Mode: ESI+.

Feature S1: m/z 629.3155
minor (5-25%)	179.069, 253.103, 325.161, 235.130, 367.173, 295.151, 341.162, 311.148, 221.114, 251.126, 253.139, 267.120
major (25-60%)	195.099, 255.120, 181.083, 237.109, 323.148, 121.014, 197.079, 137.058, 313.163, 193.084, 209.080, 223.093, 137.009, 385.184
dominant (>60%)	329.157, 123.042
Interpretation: Candidate ion formulas, none certain: C29H50NaO13+ (score 0.13, explains 100%). tR 537 s.

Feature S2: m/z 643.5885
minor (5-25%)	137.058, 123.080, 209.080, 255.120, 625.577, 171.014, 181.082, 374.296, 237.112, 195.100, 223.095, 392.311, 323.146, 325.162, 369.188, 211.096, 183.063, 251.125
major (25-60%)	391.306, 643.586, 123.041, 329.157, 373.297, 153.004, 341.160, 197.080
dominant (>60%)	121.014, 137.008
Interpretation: Mass differences fit H2O to 625.577. tR 565 s.

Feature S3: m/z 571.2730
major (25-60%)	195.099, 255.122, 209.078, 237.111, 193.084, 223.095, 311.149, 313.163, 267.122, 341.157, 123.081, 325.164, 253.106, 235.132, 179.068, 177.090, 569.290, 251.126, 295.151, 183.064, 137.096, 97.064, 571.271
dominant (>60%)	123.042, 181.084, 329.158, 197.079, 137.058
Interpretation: Candidate ion formulas, none certain: C26H44NaO12+ (score 0.14, explains 100%). tR 561 s.

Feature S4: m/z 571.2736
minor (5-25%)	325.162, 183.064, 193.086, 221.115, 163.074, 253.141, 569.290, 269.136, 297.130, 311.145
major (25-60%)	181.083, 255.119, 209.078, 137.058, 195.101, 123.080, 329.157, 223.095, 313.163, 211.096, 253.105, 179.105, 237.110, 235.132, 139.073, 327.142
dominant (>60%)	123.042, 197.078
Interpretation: Candidate ion formulas, none certain: C26H44NaO12+ (score 0.11, explains 100%). tR 544 s.

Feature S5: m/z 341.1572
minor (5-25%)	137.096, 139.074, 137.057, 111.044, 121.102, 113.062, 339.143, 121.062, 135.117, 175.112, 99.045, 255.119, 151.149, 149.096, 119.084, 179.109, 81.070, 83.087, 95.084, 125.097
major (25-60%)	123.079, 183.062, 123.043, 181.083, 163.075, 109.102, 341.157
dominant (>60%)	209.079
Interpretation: Tentative composition C15H26NaO7+. This spectrum alone may not be enough to confirm it. Confidence 0.63. tR 555 s.
Annotated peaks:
  341.157 = C15H26NaO7+ precursor
  175.112 = C12H15O+
  163.075 = C10H11O2+
  151.149 = C11H19+
  149.096 = C10H13O+
  139.074 = C6H12NaO2+
  135.117 = C10H15+
  125.097 = C8H13O+
  111.044 = C6H7O2+
  109.102 = C8H13+
  99.045 = C5H7O2+
  81.070 = C6H9+

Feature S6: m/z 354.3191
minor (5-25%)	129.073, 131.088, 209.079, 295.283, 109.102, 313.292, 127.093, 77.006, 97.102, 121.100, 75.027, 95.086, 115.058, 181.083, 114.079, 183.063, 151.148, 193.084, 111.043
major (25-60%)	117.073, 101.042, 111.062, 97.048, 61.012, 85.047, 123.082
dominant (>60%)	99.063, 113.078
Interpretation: Small ions: 151.148 C11H19+, 109.102 C8H13+, 95.086 C7H11+. tR 548 s.

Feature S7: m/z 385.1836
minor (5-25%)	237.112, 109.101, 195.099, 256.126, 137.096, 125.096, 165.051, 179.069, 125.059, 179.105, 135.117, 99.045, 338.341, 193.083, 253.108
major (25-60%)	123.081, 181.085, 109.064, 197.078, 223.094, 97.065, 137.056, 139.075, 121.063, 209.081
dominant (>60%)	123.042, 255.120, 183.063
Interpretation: Candidate ion formulas, none certain: C17H30NaO8+ (score 0.18, explains 92%). Small ions: 135.117 C10H15+, 109.101 C8H13+, 99.045 C5H7O2+. tR 540 s.

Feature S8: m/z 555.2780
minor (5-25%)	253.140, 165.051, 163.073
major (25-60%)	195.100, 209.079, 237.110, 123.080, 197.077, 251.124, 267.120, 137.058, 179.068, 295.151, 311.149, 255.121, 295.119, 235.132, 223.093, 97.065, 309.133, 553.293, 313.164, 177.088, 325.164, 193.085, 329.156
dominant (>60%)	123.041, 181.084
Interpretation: Candidate ion formulas, none certain: C26H44NaO11+ (score 0.13, explains 96%). tR 558 s.

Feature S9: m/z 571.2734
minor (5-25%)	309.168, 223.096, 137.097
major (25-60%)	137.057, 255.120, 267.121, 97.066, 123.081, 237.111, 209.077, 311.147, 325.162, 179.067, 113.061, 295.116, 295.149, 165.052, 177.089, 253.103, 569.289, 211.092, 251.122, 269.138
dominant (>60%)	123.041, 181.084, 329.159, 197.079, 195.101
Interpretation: Candidate ion formulas, none certain: C26H44NaO12+ (score 0.16, explains 96%). Small ions: 97.066 C6H9O+. tR 558 s.

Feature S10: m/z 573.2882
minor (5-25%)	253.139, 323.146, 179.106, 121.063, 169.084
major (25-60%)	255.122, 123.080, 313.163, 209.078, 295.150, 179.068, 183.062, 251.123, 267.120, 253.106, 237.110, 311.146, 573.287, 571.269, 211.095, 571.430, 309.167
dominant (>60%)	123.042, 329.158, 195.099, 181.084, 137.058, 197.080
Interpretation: Unknown. tR 565 s.

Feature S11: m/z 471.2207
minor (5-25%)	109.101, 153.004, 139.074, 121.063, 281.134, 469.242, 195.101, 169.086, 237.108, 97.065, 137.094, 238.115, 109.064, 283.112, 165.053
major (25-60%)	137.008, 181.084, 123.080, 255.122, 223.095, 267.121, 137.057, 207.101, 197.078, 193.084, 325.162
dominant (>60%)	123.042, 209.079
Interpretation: Mass differences fit C6H10O4 to 325.162. Small ions: 109.101 C8H13+. tR 560 s.

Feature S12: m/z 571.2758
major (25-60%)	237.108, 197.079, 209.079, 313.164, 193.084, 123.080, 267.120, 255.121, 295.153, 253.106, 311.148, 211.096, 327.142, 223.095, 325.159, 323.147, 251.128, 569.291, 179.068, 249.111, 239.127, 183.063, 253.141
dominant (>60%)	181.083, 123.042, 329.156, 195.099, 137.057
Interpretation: No annotation. tR 545 s.

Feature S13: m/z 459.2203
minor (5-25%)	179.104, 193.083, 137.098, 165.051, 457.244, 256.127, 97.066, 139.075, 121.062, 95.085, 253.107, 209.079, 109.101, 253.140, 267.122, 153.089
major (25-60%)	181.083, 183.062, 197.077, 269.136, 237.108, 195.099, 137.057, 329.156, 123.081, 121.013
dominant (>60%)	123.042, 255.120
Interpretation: Small ions: 109.101 C8H13+, 97.066 C6H9O+, 95.085 C7H11+. tR 573 s.

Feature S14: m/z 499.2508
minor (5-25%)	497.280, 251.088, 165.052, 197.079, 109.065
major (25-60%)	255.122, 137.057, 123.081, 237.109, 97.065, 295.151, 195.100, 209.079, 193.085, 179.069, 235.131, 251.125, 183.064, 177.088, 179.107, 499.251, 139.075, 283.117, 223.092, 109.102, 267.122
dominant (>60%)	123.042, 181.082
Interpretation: Small ions: 109.065 C7H9O+. tR 558 s.

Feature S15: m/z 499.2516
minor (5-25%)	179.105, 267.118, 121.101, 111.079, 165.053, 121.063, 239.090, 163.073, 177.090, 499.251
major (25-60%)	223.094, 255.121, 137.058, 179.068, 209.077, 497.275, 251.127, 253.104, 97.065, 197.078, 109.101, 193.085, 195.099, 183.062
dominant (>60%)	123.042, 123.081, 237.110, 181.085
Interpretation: Candidate ion formulas, none certain: C23H40NaO10+ (score 0.14, explains 95%). Small ions: 109.101 C8H13+. tR 526 s.

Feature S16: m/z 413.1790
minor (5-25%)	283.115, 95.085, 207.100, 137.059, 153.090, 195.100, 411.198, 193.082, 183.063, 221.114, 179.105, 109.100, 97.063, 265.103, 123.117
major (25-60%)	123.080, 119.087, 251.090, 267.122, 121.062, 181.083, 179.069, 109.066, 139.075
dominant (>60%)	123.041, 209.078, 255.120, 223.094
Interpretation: Candidate ion formulas, none certain: C18H30NaO9+ (score 0.13, explains 96%). Small ions: 123.117 C9H15+, 119.087 C9H11+, 109.066 C7H9O+, 95.085 C7H11+. tR 565 s.

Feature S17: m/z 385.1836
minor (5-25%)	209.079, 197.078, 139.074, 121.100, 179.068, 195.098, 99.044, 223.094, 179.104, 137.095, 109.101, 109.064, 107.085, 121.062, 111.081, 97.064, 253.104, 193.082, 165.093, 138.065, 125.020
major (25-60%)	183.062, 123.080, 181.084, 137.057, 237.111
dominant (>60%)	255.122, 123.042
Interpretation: Candidate ion formulas, none certain: C17H30NaO8+ (score 0.16, explains 100%). Small ions: 111.081 C7H11O+, 109.101 C8H13+, 107.085 C8H11+. tR 572 s.

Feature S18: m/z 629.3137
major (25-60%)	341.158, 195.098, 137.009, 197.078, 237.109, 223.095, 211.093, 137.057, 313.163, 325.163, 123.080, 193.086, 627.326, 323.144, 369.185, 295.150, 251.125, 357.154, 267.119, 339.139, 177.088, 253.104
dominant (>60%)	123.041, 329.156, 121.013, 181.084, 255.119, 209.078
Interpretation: Candidate ion formulas, none certain: C29H50NaO13+ (score 0.13, explains 96%). tR 560 s.

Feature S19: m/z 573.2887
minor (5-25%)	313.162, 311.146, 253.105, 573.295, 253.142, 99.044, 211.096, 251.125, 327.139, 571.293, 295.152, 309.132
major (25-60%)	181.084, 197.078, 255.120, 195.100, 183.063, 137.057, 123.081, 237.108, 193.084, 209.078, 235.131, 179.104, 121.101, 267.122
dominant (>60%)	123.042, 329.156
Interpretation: Candidate ion formulas, none certain: C26H46NaO12+ (score 0.14, explains 100%). Small ions: 99.044 C5H7O2+. tR 560 s.

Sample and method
Instrument: maXis
Run type: blank
Method: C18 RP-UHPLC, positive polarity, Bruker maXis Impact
Data set: CIAO C18-LC-MS/MS Positive Polarity
